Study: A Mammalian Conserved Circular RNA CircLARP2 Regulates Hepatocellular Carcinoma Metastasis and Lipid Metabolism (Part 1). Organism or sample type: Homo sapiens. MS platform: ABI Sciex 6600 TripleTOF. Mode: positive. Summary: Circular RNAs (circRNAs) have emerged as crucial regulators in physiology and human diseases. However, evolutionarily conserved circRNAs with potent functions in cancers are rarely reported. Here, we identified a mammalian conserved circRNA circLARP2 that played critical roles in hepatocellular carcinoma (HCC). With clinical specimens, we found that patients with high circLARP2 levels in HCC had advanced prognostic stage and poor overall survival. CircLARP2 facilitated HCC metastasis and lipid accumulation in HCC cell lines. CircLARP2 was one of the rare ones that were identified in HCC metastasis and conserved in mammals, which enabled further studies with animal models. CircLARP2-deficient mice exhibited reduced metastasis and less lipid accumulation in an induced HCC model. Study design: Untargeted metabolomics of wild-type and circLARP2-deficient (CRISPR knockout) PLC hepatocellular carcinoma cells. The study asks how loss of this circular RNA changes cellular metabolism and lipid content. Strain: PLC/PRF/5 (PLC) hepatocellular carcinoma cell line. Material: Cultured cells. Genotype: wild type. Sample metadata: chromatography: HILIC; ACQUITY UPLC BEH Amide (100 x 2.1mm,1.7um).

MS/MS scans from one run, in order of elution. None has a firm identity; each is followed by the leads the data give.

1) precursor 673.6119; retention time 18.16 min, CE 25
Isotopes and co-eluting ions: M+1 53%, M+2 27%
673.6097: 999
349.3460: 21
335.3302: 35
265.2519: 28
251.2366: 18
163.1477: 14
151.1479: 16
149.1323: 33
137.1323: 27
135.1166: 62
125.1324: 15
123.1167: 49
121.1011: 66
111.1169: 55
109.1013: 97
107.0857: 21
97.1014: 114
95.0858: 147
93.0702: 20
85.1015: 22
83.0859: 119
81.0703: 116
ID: Best ion formula, uncertain: C44H81O4+.
Peak assignments: 81.0703 = C6H9+; 83.0859 = C6H11+; 85.1015 = C6H13+; 93.0702 = C7H9+; 95.0858 = C7H11+; 97.1014 = C7H13+; 107.0857 = C8H11+; 109.1013 = C8H13+; 111.1169 = C8H15+; 121.1011 = C9H13+; 123.1167 = C9H15+; 125.1324 = C9H17+; 135.1166 = C10H15+; 137.1323 = C10H17+; 149.1323 = C11H17+; 151.1479 = C11H19+; 163.1477 = C12H19+; 251.2366 = C17H31O+; 265.2519 = C18H33O+; 335.3302 = C23H43O+; 349.3460 = C24H45O+; 673.6097 = C44H81O4+ precursor

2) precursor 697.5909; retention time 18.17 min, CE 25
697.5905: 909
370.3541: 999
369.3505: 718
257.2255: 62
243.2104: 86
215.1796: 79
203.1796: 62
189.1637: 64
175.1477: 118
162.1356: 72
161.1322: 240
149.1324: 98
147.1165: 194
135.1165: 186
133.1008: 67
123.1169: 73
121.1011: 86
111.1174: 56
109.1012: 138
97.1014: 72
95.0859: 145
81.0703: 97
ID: Low-mass fragments fit 161.1322 C12H17+, 149.1324 C11H17+, 147.1165 C11H15+, 135.1165 C10H15+, 133.1008 C10H13+, 123.1169 C9H15+, 121.1011 C9H13+, 109.1012 C8H13+, 97.1014 C7H13+, 95.0859 C7H11+, 81.0703 C6H9+. The spectrum may be mixed.

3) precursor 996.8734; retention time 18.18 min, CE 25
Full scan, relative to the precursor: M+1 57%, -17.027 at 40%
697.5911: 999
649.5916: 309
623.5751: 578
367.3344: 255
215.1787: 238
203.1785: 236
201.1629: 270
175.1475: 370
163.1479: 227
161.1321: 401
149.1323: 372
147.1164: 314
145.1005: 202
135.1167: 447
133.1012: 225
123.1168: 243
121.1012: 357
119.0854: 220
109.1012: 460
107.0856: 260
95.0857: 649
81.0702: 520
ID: Low-mass fragments fit 163.1479 C12H19+, 161.1321 C12H17+, 149.1323 C11H17+, 147.1164 C11H15+, 135.1167 C10H15+, 133.1012 C10H13+, 123.1168 C9H15+, 121.1012 C9H13+, 119.0854 C9H11+, 109.1012 C8H13+, 107.0856 C8H11+, 95.0857 C7H11+, 81.0702 C6H9+.

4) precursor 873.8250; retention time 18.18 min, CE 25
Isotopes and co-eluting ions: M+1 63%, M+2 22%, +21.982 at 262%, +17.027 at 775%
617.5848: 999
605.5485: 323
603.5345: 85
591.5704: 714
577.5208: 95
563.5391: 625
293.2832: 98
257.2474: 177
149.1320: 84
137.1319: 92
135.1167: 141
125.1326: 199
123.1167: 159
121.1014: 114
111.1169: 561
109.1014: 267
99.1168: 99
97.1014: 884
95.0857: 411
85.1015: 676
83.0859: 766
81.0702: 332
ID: The ion is C57H109O5+.
Peak assignments: 81.0702 = C6H9+; 83.0859 = C6H11+; 85.1015 = C6H13+; 95.0857 = C7H11+; 97.1014 = C7H13+; 99.1168 = C7H15+; 109.1014 = C8H13+; 111.1169 = C8H15+; 121.1014 = C9H13+; 123.1167 = C9H15+; 125.1326 = C9H17+; 135.1167 = C10H15+; 137.1319 = C10H17+; 149.1320 = C11H17+; 257.2474 = C16H33O2+; 293.2832 = C20H37O+; 563.5391 = C37H71O3+; 577.5208 = C37H69O4+; 591.5704 = C39H75O3+; 603.5345 = C39H71O4+

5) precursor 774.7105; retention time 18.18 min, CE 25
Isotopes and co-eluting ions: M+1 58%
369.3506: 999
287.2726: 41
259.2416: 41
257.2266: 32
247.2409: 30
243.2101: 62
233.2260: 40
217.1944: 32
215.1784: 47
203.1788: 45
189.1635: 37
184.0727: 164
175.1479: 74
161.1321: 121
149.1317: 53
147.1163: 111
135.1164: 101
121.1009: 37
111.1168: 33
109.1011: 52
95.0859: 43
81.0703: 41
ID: Tentatively the lipid CE 26:4 (C53H88O2, [M+NH4]+).
Peak assignments: 81.0703 = C6H9+; 95.0859 = C7H11+; 109.1011 = C8H13+; 135.1164 = C10H15+; 147.1163 = C11H15+; 149.1317 = C11H17+; 161.1321 = C12H17+; 175.1479 = C13H19+; 203.1788 = C15H23+; 243.2101 = C18H27+; 259.2416 = C19H31+; 287.2726 = C21H35+; 369.3506 = C27H45+

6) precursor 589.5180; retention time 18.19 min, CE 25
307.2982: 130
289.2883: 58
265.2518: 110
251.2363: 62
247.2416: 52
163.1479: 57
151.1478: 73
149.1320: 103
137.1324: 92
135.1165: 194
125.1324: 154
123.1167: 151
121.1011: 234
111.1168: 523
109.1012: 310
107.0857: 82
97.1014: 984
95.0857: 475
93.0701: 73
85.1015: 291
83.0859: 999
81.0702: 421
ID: Best ion formula, uncertain: C38H69O4+. The spectrum may be mixed.
Peak assignments: 81.0702 = C6H9+; 83.0859 = C6H11+; 85.1015 = C6H13+; 93.0701 = C7H9+; 95.0857 = C7H11+; 97.1014 = C7H13+; 107.0857 = C8H11+; 109.1012 = C8H13+; 111.1168 = C8H15+; 121.1011 = C9H13+; 123.1167 = C9H15+; 125.1324 = C9H17+; 135.1165 = C10H15+; 137.1324 = C10H17+; 149.1320 = C11H17+; 151.1478 = C11H19+; 163.1479 = C12H19+; 247.2416 = C18H31+; 251.2363 = C17H31O+; 265.2518 = C18H33O+; 289.2883 = C21H37+

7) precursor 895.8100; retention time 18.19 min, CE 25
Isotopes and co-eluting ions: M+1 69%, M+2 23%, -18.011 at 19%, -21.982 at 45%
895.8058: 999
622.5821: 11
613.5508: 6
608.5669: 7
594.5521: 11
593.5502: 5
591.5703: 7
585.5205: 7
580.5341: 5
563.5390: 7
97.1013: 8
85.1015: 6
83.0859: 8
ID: Best ion formula, uncertain: C57H108NaO5+. This ion alone may not settle the call.
Peak assignments: 83.0859 = C6H11+; 85.1015 = C6H13+; 97.1013 = C7H13+; 585.5205 = C37H70NaO3+; 593.5502 = C38H73O4+; 895.8058 = C57H108NaO5+ precursor

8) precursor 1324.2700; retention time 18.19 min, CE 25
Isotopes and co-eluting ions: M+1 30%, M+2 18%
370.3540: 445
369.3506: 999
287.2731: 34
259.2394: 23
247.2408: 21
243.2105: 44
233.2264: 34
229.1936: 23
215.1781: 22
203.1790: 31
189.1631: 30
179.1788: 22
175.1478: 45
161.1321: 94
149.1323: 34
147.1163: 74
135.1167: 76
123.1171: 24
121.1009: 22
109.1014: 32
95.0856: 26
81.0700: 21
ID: Low-mass fragments fit 161.1321 C12H17+, 135.1167 C10H15+.
